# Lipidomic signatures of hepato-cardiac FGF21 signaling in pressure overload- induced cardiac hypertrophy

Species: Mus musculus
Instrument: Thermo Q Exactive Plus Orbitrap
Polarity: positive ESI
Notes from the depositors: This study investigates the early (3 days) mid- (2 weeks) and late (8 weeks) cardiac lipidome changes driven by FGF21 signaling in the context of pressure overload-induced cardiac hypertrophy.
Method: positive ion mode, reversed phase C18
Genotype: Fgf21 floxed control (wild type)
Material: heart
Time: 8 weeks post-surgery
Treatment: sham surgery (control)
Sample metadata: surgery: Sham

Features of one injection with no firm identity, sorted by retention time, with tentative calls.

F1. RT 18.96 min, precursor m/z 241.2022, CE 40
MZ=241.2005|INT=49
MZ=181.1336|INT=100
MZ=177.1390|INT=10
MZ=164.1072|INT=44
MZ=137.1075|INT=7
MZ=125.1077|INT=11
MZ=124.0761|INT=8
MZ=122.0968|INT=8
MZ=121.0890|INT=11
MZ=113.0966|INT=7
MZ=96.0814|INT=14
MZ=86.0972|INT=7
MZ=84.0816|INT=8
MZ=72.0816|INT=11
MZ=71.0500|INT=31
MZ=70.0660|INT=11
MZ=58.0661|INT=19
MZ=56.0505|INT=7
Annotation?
Small ions: 125.1077 C7H13N2+, 124.0761 C7H10NO+, 96.0814 C6H10N+, 86.0972 C5H12N+, 84.0816 C5H10N+, 72.0816 C4H10N+, 70.0660 C4H8N+. No confident formula. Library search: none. The spectrum may be mixed.

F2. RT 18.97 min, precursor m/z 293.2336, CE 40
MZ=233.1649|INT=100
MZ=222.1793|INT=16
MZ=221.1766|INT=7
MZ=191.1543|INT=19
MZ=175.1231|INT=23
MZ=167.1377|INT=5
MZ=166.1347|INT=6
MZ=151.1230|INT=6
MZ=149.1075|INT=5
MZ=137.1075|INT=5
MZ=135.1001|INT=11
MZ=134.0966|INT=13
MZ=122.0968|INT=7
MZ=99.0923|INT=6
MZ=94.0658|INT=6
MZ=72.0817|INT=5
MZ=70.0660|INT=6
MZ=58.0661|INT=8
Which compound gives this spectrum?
Small ions: 166.1347 C9H16N3+, 99.0923 C5H11N2+, 94.0658 C6H8N+, 72.0817 C4H10N+, 70.0660 C4H8N+. No confident formula. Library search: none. The spectrum may be mixed.

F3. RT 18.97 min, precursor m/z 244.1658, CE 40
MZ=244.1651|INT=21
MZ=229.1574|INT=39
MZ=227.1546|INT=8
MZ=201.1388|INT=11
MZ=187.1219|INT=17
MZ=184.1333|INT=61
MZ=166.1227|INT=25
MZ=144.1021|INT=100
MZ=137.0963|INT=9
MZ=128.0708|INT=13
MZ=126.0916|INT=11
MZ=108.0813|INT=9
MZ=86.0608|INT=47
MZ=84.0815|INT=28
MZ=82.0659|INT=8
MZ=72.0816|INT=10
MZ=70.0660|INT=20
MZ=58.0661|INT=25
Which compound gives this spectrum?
Tentative composition C11H22N3O3+. This spectrum alone may not be enough to confirm it. The spectrum may be mixed.
Fragment ions: 58.0661: C3H8N+ | 70.0660: C4H8N+ | 72.0816: C4H10N+ | 82.0659: C5H8N+ | 84.0815: C5H10N+ | 86.0608: C4H8NO+ | 108.0813: C7H10N+ | 126.0916: C7H12NO+ | 128.0708: C6H10NO2+ | 137.0963: C9H13O+ | 144.1021: C7H14NO2+ | 166.1227: C10H16NO+ (loss of CH6N2O2) | 244.1651: C11H22N3O3+ precursor
